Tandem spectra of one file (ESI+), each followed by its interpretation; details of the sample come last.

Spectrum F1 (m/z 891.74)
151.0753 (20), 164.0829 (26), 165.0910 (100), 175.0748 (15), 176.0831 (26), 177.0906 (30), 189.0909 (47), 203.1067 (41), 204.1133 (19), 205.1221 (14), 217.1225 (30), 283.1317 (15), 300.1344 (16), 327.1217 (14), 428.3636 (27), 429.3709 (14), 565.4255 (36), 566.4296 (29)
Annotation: No formula scored well. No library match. Eluted at 586 s.

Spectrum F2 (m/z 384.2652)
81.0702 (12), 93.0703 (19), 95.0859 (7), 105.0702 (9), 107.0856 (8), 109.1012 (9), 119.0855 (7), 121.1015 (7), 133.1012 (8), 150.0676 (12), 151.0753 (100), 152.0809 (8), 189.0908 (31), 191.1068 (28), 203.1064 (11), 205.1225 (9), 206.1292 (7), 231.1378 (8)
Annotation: By mass alone: 119.0855 C9H11+, 109.1012 C8H13+, 107.0856 C8H11+, 105.0702 C8H9+, 95.0859 C7H11+, 93.0703 C7H9+, 81.0702 C6H9+. No formula scored well. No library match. Eluted at 587 s.

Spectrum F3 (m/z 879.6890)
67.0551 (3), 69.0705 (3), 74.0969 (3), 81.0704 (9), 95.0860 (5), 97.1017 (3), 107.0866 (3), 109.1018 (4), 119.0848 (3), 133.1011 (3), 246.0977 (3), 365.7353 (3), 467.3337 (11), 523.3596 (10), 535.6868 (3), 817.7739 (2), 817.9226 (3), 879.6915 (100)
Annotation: By mass alone: 109.1018 C8H13+, 97.1017 C7H13+, 95.0860 C7H11+, 81.0704 C6H9+, 74.0969 C4H12N+, 69.0705 C5H9+. No formula scored well. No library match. Eluted at 596 s.

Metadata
Source: Euphorbiaceae
Instrument: Q-Exactive Plus
Preparation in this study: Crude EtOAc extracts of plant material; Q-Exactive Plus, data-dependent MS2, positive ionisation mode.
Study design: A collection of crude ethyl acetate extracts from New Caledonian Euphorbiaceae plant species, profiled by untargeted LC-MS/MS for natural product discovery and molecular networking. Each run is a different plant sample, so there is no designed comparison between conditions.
Sample: material: plant crude extract; extract: ethyl acetate; setting: New Caledonia; method: Q-Exactive Plus, ddMS2, positive mode
Dataset: New Caledonian Euphorbiaceae part1
Accession: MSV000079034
